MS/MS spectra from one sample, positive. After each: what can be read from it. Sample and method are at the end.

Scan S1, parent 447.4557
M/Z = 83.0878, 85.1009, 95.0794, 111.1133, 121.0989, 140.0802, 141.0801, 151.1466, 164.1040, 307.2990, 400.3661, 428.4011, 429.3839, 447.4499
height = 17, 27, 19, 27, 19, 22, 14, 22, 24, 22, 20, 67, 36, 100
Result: By mass alone: 85.1009 C6H13+. Eluted at 19.8 min.

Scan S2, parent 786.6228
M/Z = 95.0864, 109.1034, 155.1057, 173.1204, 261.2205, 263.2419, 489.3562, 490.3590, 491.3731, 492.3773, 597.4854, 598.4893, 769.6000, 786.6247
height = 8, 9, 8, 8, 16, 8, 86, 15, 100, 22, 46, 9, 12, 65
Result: Unassigned. Eluted at 19.7 min.

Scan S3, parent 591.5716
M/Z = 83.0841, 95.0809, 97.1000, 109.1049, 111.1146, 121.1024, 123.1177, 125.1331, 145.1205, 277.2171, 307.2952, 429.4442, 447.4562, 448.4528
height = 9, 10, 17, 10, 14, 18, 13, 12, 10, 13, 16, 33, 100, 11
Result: Ion formula probably C39H75O3+. Confidence 0.58. Eluted at 19.8 min.
Fragment ions: 447.4562: C31H59O+; 429.4442: C31H57+; 277.2171: C18H29O2+; 125.1331: C9H17+

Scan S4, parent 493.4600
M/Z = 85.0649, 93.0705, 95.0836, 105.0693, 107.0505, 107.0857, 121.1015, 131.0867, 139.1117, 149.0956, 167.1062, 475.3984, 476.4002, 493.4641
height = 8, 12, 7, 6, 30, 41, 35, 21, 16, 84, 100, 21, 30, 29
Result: Ion formula probably C32H61O3+. Another ion of the same compound would help confirm this. Confidence 0.71. Eluted at 19.7 min.
Fragment ions: 493.4641: precursor; 167.1062: C10H15O2+; 149.0956: C10H13O+; 139.1117: C9H15O+; 107.0857: C8H11+; 105.0693: C8H9+; 93.0705: C7H9+; 85.0649: C5H9O+

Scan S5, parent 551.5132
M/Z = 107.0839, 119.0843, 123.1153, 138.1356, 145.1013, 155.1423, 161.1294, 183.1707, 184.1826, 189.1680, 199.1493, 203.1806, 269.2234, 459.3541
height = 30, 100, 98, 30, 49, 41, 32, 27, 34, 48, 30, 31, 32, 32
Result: Ion formula probably C34H67N2O3+. Another ion of the same compound would help confirm this. Eluted at 19.7 min.

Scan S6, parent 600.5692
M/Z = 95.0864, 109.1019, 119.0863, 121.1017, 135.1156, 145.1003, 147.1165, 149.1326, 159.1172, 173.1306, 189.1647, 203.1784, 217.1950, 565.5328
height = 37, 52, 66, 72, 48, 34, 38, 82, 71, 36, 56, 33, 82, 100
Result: Candidate ion formulas, none certain: C40H74NO2+, score 0.40. Mass differences fit H2O + NH3 to 565.5328. By mass alone: 109.1019 C8H13+. Eluted at 20.0 min.

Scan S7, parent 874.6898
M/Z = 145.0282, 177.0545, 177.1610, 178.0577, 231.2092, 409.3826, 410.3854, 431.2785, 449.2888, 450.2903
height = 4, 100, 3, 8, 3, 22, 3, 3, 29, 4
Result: Ion C56H92NO6+, likely [M+NH4]+ of C56H88O6; structure open. Likely class: Prenol lipids. Confidence 0.73. Eluted at 20.0 min.
Fragment ions: 449.2888: C26H41O6+; 409.3826: C30H49+; 177.0545: C10H9O3+; 145.0282: C9H5O2+

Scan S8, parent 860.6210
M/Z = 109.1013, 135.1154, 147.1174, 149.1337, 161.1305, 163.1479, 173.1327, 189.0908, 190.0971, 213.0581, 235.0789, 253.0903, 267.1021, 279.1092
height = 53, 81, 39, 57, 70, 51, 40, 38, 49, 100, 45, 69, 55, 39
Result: By mass alone: 173.1327 C13H17+, 109.1013 C8H13+. Eluted at 19.7 min.

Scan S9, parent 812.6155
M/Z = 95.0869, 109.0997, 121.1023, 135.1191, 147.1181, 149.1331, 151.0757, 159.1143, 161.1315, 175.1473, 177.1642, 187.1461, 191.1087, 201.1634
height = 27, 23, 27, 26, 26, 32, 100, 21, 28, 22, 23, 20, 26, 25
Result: By mass alone: 151.0757 C9H11O2+. Eluted at 19.7 min.

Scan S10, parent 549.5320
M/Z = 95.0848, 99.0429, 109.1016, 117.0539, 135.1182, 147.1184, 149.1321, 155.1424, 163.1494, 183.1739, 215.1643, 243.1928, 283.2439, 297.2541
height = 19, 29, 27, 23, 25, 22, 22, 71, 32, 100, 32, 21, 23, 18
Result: By mass alone: 117.0539 C5H9O3+, 109.1016 C8H13+, 95.0848 C7H11+. Eluted at 19.7 min.

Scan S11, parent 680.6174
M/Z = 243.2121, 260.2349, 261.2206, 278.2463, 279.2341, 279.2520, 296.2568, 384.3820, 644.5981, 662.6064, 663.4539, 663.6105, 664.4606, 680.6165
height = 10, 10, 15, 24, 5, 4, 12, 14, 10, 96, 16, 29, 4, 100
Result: Ion C42H82NO5+, likely [M+H]+ of C42H81NO5; structure open. Confidence 0.89. Eluted at 19.9 min.
Fragment ions: 680.6165: precursor; 662.6064: C42H80NO4+ (H2O lost); 644.5981: C42H78NO3+ (2 H2O lost); 384.3820: C24H50NO2+; 261.2206: C18H29O+

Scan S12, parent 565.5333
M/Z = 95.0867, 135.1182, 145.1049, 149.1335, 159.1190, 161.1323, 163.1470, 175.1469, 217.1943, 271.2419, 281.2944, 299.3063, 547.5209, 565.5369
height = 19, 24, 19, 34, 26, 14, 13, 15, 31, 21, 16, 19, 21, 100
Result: Unknown. Eluted at 20.0 min.

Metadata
Source given for the study: eudicotyledons
Instrument: Maxis II q-TOF
Study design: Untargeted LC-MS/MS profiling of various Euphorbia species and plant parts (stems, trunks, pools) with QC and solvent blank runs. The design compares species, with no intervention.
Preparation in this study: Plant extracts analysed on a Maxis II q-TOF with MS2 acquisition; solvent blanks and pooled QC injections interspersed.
Data set: Various plant parts
Tags: Euphorbia, LC-MS
